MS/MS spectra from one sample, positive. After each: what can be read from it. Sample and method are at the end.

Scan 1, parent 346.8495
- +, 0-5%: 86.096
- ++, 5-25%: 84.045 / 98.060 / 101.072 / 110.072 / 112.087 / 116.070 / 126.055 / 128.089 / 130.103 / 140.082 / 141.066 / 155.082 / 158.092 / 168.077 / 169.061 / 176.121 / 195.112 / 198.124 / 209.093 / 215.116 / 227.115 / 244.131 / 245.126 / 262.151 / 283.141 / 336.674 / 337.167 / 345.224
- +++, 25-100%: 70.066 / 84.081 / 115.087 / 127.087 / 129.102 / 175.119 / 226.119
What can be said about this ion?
Small ions: 116.070 C5H10NO2+, 115.087 C5H11N2O+, 101.072 C4H9N2O+, 84.081 C5H10N+, 84.045 C4H6NO+, 70.066 C4H8N+. Commonly read as 84.081 (lysine or pipecolate immonium), 70.066 (proline immonium), though other structures fit. Formula: undetermined. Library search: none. Observed at 27 s.

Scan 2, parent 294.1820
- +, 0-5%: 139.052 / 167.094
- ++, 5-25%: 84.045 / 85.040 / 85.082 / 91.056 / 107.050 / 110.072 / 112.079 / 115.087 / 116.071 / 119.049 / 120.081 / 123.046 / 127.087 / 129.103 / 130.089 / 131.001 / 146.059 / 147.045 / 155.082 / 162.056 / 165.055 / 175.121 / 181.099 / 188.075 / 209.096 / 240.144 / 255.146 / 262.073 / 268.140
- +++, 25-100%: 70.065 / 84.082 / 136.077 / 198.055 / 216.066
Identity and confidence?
Tentatively Lysylphenylalanine, NCCCCC(N)C(=O)NC(Cc1ccccc1)C(=O)O or a related isomer (C15H23N3O3, [M+H]+). Likely class: Carboxylic acids and derivatives. Observed at 37 s.
Structure candidates for C15H23N3O3 [M+H]+, most likely first: Lysylphenylalanine, NCCCCC(N)C(=O)NC(Cc1ccccc1)C(=O)O 54%; phenylalanyllysine, NCCCCC(NC(=O)C(N)Cc1ccccc1)C(=O)O 6%; something else 40%
Assigned peaks: 70.065 C4H8N+; 84.045 C4H6NO+; 84.082 C5H10N+; 85.040 C3H5N2O+; 91.056 C7H7+; 107.050 C7H7O+; 110.072 C5H8N3+; 115.087 C5H11N2O+; 116.071 C5H10NO2+; 119.049 C8H7O+; 120.081 C8H10N+; 123.046 C7H7O2+; 127.087 C6H11N2O+; 129.103 C6H13N2O+; 136.077 C8H10NO+; 147.045 C9H7O2+; 155.082 C7H11N2O2+; 162.056 C9H8NO2+; 165.055 C9H9O3+; 181.099 C9H13N2O2+

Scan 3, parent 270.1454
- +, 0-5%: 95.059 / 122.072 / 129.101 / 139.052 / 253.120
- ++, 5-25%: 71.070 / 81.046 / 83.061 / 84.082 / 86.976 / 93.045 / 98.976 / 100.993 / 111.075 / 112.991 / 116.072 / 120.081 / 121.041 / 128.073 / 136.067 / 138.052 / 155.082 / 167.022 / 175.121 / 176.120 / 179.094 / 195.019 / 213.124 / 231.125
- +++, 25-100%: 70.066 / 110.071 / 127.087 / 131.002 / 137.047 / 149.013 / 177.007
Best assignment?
Likely Gly-Pro-Pro, NCC(=O)N1CCCC1C(=O)N1CCCC1C(=O)O or a close isomer (C12H19N3O4, [M+H]+). Observed at 33 s.
Structure candidates for C12H19N3O4 [M+H]+, most likely first: Gly-Pro-Pro, NCC(=O)N1CCCC1C(=O)N1CCCC1C(=O)O 72%; something else 28%
Assigned peaks: 70.066 C4H8N+; 81.046 C4H5N2+; 83.061 C4H7N2+; 84.082 C5H10N+; 93.045 C5H5N2+; 95.059 C5H7N2+; 110.071 C5H8N3+; 116.072 C5H10NO2+; 120.081 C8H10N+; 127.087 C6H11N2O+; 155.082 C7H11N2O2+; 176.120 C10H14N3+ loss of C2H6O4; 213.124 C10H17N2O3+ loss of C2H3NO

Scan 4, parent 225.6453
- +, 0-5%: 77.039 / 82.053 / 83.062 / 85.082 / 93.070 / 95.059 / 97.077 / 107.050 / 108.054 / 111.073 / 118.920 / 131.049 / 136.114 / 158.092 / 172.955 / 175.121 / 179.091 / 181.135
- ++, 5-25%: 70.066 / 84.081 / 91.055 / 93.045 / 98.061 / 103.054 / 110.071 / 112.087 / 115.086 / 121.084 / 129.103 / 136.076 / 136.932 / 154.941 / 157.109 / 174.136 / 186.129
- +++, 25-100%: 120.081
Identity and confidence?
Formula: undetermined. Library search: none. Observed at 32 s.

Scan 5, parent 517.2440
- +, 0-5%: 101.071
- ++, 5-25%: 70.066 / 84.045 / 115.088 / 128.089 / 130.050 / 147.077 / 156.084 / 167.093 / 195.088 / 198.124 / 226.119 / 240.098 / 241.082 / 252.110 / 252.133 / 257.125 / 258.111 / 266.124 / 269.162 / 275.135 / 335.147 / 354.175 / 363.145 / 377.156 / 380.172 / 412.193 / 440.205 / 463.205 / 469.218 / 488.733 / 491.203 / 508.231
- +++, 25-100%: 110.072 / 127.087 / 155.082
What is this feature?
Small ions: 130.050 C5H8NO3+, 115.088 C5H11N2O+, 84.045 C4H6NO+, 70.066 C4H8N+. Commonly read as 70.066 (proline immonium), though other structures fit. Formula: undetermined. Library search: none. Observed at 31 s.

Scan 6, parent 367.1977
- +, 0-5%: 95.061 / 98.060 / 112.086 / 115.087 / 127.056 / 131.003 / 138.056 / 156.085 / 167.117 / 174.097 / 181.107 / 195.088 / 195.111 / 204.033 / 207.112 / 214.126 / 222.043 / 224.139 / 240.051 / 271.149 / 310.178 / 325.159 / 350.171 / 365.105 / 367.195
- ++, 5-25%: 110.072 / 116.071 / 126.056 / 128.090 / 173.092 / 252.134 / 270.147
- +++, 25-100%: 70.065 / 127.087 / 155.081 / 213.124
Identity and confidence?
Tentatively NCC(=O)N1CCCC1C(=O)N1CCCC1C(=O)N1CCCC1C(=O)O or a related isomer (C17H26N4O5, [M+H]+). Likely class: Polypeptides. Observed at 38 s.
Structure candidates for C17H26N4O5 [M+H]+, most likely first: NCC(=O)N1CCCC1C(=O)N1CCCC1C(=O)N1CCCC1C(=O)O 63%; something else 37%
Assigned peaks: 70.065 C4H8N+; 110.072 C5H8N3+; 112.086 C5H10N3+; 116.071 C5H10NO2+; 126.056 C6H8NO2+; 127.087 C6H11N2O+; 155.081 C7H11N2O2+; 173.092 C7H13N2O3+; 213.124 C10H17N2O3+; 252.134 C12H18N3O3+; 367.195 C17H27N4O5+ (precursor)

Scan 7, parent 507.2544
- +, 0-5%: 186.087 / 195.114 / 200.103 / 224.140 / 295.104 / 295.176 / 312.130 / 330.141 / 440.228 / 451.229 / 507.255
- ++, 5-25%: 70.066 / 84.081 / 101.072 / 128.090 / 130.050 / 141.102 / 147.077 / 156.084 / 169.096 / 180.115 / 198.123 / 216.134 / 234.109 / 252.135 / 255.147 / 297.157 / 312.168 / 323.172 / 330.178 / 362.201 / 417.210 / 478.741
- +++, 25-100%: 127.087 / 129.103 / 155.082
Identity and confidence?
Small ions: 130.050 C5H8NO3+, 101.072 C4H9N2O+, 84.081 C5H10N+, 70.066 C4H8N+. Commonly read as 70.066 (proline immonium), though other structures fit. Formula: undetermined. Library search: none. Observed at 28 s.

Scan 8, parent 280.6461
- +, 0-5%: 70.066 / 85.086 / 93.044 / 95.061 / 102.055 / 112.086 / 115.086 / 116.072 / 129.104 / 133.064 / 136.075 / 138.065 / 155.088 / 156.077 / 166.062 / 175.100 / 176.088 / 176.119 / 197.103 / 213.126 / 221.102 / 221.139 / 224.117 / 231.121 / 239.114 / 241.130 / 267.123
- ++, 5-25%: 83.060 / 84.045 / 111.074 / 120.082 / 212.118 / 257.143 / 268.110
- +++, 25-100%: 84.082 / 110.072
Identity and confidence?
Formula: undetermined. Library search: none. Observed at 35 s.

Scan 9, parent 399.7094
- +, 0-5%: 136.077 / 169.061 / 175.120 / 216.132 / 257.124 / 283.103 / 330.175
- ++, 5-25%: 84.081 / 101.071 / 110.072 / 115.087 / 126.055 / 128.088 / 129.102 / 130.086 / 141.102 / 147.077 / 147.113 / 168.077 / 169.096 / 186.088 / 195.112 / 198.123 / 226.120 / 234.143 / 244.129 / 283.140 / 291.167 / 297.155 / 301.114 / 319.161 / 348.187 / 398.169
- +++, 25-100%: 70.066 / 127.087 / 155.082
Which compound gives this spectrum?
Small ions: 115.087 C5H11N2O+, 101.071 C4H9N2O+, 84.081 C5H10N+, 70.066 C4H8N+. Commonly read as 70.066 (proline immonium), though other structures fit. Formula: undetermined. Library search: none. Observed at 27 s.

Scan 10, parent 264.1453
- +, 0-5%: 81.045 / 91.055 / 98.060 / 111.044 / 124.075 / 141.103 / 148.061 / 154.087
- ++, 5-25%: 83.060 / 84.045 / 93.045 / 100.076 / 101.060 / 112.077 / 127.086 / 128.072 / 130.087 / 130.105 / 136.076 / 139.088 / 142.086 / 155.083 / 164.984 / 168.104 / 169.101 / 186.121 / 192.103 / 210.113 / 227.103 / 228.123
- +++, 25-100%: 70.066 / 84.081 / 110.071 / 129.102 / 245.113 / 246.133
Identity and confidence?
Best ion formula, uncertain: C12H18N5O2+. This scan alone may not settle the call. Observed at 24 s.
Assigned peaks: 70.066 C4H8N+; 81.045 C4H5N2+; 83.060 C4H7N2+; 84.045 C4H6NO+; 84.081 C5H10N+; 91.055 C7H7+; 93.045 C5H5N2+; 98.060 C5H8NO+; 100.076 C5H10NO+; 101.060 C5H9O2+; 110.071 C5H8N3+; 111.044 C6H7O2+; 124.075 C7H10NO+; 127.086 C6H11N2O+; 128.072 C6H10NO2+; 129.102 C6H13N2O+; 130.087 C6H12NO2+; 136.076 C8H10NO+; 139.088 C7H11N2O+; 141.103 C7H13N2O+; 142.086 C7H12NO2+; 148.061 C6H6N5+; 154.087 C8H12NO2+; 155.083 C7H11N2O2+; 168.104 C9H14NO2+ loss of C3H4N4; 228.123 C12H14N5+ loss of 2 H2O; 246.133 C12H16N5O+ loss of H2O

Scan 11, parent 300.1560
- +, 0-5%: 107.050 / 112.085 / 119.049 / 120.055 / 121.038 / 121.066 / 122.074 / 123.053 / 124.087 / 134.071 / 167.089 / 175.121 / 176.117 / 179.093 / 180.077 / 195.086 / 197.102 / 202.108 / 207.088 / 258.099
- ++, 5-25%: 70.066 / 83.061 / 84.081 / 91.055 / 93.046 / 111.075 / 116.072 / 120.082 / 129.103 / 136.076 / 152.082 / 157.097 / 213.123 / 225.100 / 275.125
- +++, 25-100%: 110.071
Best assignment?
Tentatively Ser-Pro-Pro, NC(CO)C(=O)N1CCCC1C(=O)N1CCCC1C(=O)O or a related isomer (C13H21N3O5, [M+H]+). Likely class: Polypeptides. Observed at 31 s.
Structure candidates for C13H21N3O5 [M+H]+, most likely first: Ser-Pro-Pro, NC(CO)C(=O)N1CCCC1C(=O)N1CCCC1C(=O)O 62%; something else 38%
Assigned peaks: 70.066 C4H8N+; 83.061 C4H7N2+; 84.081 C5H10N+; 91.055 C7H7+; 93.046 C5H5N2+; 110.071 C5H8N3+; 116.072 C5H10NO2+; 119.049 C8H7O+; 120.055 C6H6N3+; 120.082 C8H10N+; 129.103 C6H13N2O+; 136.076 C8H10NO+; 152.082 C7H10N3O+; 157.097 C7H13N2O2+; 179.093 C7H15O5+; 213.123 C10H17N2O3+ loss of C3H5NO2

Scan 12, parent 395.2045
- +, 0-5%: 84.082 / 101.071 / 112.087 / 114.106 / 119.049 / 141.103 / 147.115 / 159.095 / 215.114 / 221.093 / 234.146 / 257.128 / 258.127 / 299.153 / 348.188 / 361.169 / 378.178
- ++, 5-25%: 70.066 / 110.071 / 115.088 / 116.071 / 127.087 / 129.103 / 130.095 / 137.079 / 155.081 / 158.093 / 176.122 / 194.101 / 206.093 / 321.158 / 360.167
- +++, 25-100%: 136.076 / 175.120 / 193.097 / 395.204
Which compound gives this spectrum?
Ion C17H27N6O5+, likely [M+H]+ of C17H26N6O5; structure open. Observed at 26 s.
Structure candidates for C17H26N6O5 [M+H]+, most likely first: glycyltyrosylarginine, NCC(=O)NC(Cc1ccc(O)cc1)C(=O)NC(CCCN=C(N)N)C(=O)O 23%; Tyr-Gly-Arg, NC(N)=NCCCC(NC(=O)CNC(=O)C(N)Cc1ccc(O)cc1)C(=O)O 12%; NC(N)=NCCCC(NC(=O)CNC(=O)C(N)Cc1cccc(O)c1)C(=O)O (in silico) 4%; NCC(=O)NC(Cc1cccc(O)c1)C(=O)NC(CCCN=C(N)N)C(=O)O (in silico) 3%; something else 58%
Assigned peaks: 70.066 C4H8N+; 110.071 C5H8N3+; 115.088 C5H11N2O+; 116.071 C5H10NO2+; 127.087 C6H11N2O+; 129.103 C6H13N2O+; 136.076 C8H10NO+; 141.103 C7H13N2O+; 155.081 C7H11N2O2+; 158.093 C6H12N3O2+; 175.120 C6H15N4O2+; 193.097 C10H13N2O2+; 206.093 C10H12N3O2+; 221.093 C11H13N2O3+; 321.158 C15H21N4O4+ loss of C2H6N2O; 360.167 C17H22N5O4+ loss of H2O + NH3; 378.178 C17H24N5O5+ loss of NH3; 395.204 C17H27N6O5+ (precursor)

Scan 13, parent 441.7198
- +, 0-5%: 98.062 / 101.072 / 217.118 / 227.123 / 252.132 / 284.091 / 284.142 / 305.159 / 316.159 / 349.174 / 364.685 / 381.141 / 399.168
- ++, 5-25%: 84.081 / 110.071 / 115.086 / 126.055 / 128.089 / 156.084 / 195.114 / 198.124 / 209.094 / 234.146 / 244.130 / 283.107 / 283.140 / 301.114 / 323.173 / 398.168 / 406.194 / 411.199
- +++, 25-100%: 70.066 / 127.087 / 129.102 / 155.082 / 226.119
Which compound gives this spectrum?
Small ions: 115.086 C5H11N2O+, 84.081 C5H10N+, 70.066 C4H8N+. Commonly read as 70.066 (proline immonium), though other structures fit. Formula: undetermined. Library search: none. Observed at 29 s.

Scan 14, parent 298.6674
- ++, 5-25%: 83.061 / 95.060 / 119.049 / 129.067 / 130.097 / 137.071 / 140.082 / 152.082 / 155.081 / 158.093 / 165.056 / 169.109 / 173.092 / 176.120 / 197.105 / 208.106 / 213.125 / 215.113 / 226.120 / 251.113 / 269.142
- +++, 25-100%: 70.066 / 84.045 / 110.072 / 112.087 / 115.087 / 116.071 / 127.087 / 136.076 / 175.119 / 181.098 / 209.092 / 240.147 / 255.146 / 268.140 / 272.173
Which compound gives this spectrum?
Small ions: 84.045 C4H6NO+, 83.061 C4H7N2+, 70.066 C4H8N+. Commonly read as 84.045 (glutamate or glutamine fragment), 70.066 (proline immonium), though other structures fit. Formula: undetermined. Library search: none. Observed at 35 s.

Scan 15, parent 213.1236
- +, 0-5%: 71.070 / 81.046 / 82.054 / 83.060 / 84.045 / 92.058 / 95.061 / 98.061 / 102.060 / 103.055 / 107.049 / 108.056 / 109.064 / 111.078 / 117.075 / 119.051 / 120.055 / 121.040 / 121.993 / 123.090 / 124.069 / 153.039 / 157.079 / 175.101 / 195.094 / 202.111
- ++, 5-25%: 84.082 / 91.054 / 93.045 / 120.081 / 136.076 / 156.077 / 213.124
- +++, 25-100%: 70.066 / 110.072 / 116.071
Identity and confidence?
Tentatively Pro-Pro, O=C(O)C1CCCN1C(=O)C1CCCN1 or a related isomer (C10H16N2O3, [M+H]+). Likely class: Carboxylic acids and derivatives. Observed at 23 s.
Structure candidates for C10H16N2O3 [M+H]+, most likely first: Pro-Pro, O=C(O)C1CCCN1C(=O)C1CCCN1 67%; something else 33%
Assigned peaks: 70.066 C4H8N+; 84.082 C5H10N+; 91.054 C7H7+; 93.045 C5H5N2+; 103.055 C8H7+; 116.071 C5H10NO2+ loss of C5H7NO; 120.081 C8H10N+ loss of C2H7NO3; 136.076 C8H10NO+ loss of C2H7NO2; 213.124 C10H17N2O3+ (precursor)

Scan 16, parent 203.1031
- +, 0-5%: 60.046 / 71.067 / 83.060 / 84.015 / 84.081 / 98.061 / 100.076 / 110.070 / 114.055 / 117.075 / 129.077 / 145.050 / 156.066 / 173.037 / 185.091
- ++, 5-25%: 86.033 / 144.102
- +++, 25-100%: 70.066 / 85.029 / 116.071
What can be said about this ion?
Likely Ser-Pro, NC(CO)C(=O)N1CCCC1C(=O)O or a close isomer (C8H14N2O4, [M+H]+). Likely class: Carboxylic acids and derivatives. Observed at 19 s.
Structure candidates for C8H14N2O4 [M+H]+, most likely first: Ser-Pro, NC(CO)C(=O)N1CCCC1C(=O)O 77%; something else 23%
Assigned peaks: 70.066 C4H8N+; 85.029 C4H5O2+; 116.071 C5H10NO2+ loss of C3H5NO2; 144.102 C7H14NO2+ loss of CHNO2

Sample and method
Sample origin: Homo sapiens
Acquired on: maXis
Preparation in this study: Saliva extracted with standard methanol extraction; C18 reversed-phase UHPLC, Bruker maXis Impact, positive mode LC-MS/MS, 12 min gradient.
Time: time point 3
Extract: methanol
Material: saliva
Dataset: SEED - Saliva Metabolomics
Keywords: SEED, Saliva
